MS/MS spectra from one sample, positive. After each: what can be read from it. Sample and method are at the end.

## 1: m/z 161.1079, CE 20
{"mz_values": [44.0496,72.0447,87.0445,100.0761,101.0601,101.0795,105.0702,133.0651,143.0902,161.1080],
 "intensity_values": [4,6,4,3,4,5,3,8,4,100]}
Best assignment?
Best ion formula, uncertain: C10H13N2+. A better scan would help confirm this.

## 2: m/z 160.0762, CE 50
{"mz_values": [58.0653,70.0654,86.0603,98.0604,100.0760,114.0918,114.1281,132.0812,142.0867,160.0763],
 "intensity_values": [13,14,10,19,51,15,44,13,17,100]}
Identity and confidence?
Composition C10H10NO+; not identified further.

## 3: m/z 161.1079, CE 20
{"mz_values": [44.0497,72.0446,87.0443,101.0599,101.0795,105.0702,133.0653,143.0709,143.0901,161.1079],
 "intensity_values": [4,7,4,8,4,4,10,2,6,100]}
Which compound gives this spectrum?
Best ion formula, uncertain: C10H13N2+. A better scan would help confirm this.

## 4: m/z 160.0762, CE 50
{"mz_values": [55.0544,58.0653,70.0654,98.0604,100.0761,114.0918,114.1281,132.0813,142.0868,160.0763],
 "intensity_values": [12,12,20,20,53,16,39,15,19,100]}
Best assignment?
Ion C10H10NO+, likely [M+H]+ of C10H9NO; structure open.

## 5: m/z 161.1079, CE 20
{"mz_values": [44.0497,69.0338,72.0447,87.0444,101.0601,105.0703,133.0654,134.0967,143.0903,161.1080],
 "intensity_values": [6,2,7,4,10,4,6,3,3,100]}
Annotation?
Best ion formula, uncertain: C10H13N2+. A better scan would help confirm this.

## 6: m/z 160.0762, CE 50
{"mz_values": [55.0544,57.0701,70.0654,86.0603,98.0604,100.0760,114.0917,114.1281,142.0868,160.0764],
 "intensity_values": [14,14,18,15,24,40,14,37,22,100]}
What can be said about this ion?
Composition C10H10NO+; not identified further. A better scan would help confirm this.

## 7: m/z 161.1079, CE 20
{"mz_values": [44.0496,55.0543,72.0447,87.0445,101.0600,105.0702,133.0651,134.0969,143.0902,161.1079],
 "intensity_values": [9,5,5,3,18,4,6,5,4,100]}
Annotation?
Composition C10H13N2+; not identified further.

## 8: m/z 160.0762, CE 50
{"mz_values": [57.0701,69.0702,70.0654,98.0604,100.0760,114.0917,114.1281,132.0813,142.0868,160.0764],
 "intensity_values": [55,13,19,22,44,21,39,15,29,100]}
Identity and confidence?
Composition C10H10NO+; not identified further. A better scan would help confirm this.

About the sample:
Acquired on: Thermo Orbitrap Exploris 480
Preparation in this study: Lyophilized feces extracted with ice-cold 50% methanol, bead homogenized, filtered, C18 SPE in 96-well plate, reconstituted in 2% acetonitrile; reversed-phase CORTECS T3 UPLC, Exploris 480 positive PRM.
Material: feces
Extract: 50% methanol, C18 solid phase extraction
Clinical group: ME/CFS patient
Sample: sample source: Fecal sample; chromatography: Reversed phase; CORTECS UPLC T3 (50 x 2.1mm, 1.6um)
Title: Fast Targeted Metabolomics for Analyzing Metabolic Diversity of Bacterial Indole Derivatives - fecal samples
